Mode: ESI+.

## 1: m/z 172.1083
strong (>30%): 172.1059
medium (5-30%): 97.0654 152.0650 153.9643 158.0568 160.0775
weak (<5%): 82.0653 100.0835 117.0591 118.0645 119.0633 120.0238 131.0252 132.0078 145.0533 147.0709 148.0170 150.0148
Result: By mass alone: 97.0654 C6H9O+, 82.0653 C5H8N+. No formula scored well. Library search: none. RT = 145 s

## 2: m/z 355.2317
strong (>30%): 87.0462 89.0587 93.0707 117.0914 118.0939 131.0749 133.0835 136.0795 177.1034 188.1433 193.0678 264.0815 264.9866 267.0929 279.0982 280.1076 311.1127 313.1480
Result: By mass alone: 117.0914 C6H13O2+, 89.0587 C4H9O2+. No formula scored well. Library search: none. RT = 174 s

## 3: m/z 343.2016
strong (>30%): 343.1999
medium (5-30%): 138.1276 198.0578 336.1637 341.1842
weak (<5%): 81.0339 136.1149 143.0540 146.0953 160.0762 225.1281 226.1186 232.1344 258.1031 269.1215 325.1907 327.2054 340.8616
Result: Ion formula probably C20H27N2O3+. RT = 175 s

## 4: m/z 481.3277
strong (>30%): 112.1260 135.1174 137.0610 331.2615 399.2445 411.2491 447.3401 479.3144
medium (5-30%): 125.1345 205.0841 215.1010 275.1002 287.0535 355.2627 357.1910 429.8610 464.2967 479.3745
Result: Mass differences fit H2S to 447.3401. By mass alone: 135.1174 C10H15+. No formula scored well. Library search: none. RT = 505 s

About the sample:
Sample origin: Homo sapiens
Mass spectrometer: maXis
Study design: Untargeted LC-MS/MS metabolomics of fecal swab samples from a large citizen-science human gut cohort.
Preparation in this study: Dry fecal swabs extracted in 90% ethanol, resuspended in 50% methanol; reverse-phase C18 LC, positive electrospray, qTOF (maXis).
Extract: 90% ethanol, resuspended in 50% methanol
Material: feces
Clinical group: unhealthy (not otherwise specified)
Study: AmericanGut3K dataset
Accession: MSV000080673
